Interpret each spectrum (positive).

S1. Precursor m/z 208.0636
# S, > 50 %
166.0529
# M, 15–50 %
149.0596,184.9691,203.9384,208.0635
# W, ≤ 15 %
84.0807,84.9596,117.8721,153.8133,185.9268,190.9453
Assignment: Best ion formula, uncertain: C7H14NO4S+. This ion alone may not settle the call. Eluted at 0.5 min.
Annotated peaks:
166.0529 C5H12NO3S+
208.0635 C7H14NO4S+ precursor

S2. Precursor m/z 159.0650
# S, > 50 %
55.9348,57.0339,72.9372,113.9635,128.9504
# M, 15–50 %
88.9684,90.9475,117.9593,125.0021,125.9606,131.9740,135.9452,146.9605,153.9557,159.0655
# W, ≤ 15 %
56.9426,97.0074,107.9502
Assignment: Best ion formula, uncertain: C7H11O4+. This scan alone may not settle the call. Much of the strong signal is not assigned to this ion. Eluted at 0.6 min.

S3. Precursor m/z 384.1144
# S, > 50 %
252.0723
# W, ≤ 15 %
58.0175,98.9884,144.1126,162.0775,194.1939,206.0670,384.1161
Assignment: Tentatively S-N6-succinyladenosine, O=C(O)CC(Nc1ncnc2c1ncn2C1OC(CO)C(O)C1O)C(=O)O or a related isomer (C14H17N5O8, [M+H]+). Eluted at 0.6 min.
Ranked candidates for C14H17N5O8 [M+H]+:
S-N6-succinyladenosine, O=C(O)CC(Nc1ncnc2c1ncn2C1OC(CO)C(O)C1O)C(=O)O (0.37)
O=C(O)CN(CC(=O)O)c1ncnc2c1ncn2C1OC(CO)C(O)C1O (0.07)
Nc1nc2c(c(=O)[nH]1)n(CC=CC(=O)O)c(=O)n2C1OC(CO)C(O)C1O (0.04)
not listed (0.52)
Annotated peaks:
144.1126 C6H14N3O+
162.0775 C7H8N5+
206.0670 C8H8N5O2+
252.0723 C9H10N5O4+
384.1161 C14H18N5O8+ precursor

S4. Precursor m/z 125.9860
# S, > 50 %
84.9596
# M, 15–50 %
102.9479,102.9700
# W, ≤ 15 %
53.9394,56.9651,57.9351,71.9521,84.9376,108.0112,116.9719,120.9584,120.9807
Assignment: Likely inorganic or metal-containing ion. Eluted at 0.6 min.

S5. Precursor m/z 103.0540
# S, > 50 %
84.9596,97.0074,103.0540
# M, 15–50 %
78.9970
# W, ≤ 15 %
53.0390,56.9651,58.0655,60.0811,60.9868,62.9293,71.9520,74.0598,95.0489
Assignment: The ion is C8H7+. This scan alone may not settle the call. Much of the strong signal is not assigned to this ion. Eluted at 0.5 min.

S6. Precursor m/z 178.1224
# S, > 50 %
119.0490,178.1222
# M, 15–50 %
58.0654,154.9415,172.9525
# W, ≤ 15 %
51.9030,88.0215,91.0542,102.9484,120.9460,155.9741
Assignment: Best ion formula, uncertain: C11H16NO+. Eluted at 0.5 min.

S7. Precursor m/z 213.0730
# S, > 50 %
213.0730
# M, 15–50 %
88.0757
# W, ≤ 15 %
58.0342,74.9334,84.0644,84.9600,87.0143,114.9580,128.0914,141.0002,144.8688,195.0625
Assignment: Neutral losses: H2O to 195.0625. Formula: undetermined. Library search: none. Eluted at 0.5 min.

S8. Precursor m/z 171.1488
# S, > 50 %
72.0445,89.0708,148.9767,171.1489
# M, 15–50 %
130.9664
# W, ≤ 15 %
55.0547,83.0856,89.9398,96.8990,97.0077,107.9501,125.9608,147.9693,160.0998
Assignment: Tentatively 3-Cyclohexyl-1,1-dimethylurea, CN(C)C(=O)NC1CCCCC1 (C9H18N2O, [M+H]+). Eluted at 0.6 min.
Ranked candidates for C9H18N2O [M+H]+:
3-Cyclohexyl-1,1-dimethylurea, CN(C)C(=O)NC1CCCCC1 (0.60)
not listed (0.40)
Annotated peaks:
55.0547 C4H7+
72.0445 C3H6NO+
83.0856 C6H11+
89.0708 C3H9N2O+
171.1489 C9H19N2O+ precursor

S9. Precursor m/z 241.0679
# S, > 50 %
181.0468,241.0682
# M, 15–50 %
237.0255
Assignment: Likely triacetin, CC(=O)OCC(COC(C)=O)OC(C)=O (C9H14O6, [M+Na]+). This scan alone may not settle the call. Eluted at 0.6 min.
Ranked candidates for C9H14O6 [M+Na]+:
triacetin, CC(=O)OCC(COC(C)=O)OC(C)=O (0.83)
not listed (0.17)
Annotated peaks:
181.0468 C7H10NaO4+
241.0682 C9H14NaO6+ precursor

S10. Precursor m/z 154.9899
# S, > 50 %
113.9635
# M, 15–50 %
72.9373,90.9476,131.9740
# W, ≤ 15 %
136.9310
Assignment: Likely inorganic or metal-containing ion. Eluted at 0.6 min.

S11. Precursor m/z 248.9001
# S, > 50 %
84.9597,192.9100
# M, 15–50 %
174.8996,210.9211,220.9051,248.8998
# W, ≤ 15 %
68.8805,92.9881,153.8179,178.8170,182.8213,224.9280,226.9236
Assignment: Likely inorganic or metal-containing ion. Eluted at 0.6 min.

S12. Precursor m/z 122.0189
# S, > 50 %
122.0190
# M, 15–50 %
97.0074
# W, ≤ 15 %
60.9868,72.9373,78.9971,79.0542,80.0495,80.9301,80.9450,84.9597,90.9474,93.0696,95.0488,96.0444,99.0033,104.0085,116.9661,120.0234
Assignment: Neutral losses: H2O to 104.0085. Formula: undetermined. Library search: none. Eluted at 0.5 min.

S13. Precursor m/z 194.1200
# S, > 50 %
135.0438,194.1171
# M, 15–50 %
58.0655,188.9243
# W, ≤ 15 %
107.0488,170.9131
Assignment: Ion C11H16NO2+, likely [M+H]+ of C11H15NO2; structure open. Eluted at 0.6 min.
Ranked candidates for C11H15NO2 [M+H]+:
Butyl 4-aminobenzoate, CCCCOC(=O)c1ccc(N)cc1 (0.30)
pentyl pyridine-4-carboxylate, CCCCCOC(=O)c1ccncc1 (0.07)
not listed (0.63)
Annotated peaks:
58.0655 C3H8N+
135.0438 C8H7O2+
194.1171 C11H16NO2+ precursor

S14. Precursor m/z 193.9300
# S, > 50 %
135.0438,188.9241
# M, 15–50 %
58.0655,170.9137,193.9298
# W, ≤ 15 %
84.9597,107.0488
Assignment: Likely inorganic or metal-containing ion. This scan alone may not settle the call. Eluted at 0.4 min.

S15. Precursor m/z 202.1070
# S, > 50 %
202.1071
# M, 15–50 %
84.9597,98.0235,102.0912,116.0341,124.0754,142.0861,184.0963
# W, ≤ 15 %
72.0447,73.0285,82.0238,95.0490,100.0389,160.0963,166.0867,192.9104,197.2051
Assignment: Likely pantothenic acid, CC(C)(CO)C(O)C(=O)NCCC(=O)O (C9H17NO5, [M+H-H2O]+). Class: Organooxygen compounds. Eluted at 0.5 min.
Ranked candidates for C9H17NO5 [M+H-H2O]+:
pantothenic acid, CC(C)(CO)C(O)C(=O)NCCC(=O)O (0.78)
not listed (0.22)
Annotated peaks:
72.0447 C3H6NO+
73.0285 C3H5O2+
95.0490 C6H7O+
98.0235 C4H4NO2+
100.0389 C4H6NO2+
102.0912 C5H12NO+
116.0341 C4H6NO3+
124.0754 C7H10NO+
142.0861 C7H12NO2+
160.0963 C7H14NO3+
166.0867 C9H12NO2+
184.0963 C9H14NO3+
202.1071 C9H16NO4+ precursor

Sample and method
Sample origin: Mus musculus
Mass spectrometer: Q Exactive
Preparation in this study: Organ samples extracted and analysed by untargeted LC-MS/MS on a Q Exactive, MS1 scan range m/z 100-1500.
Sex: female
Title: ABX 3D Mouse Plates 22-28
Keywords: 3DMouse
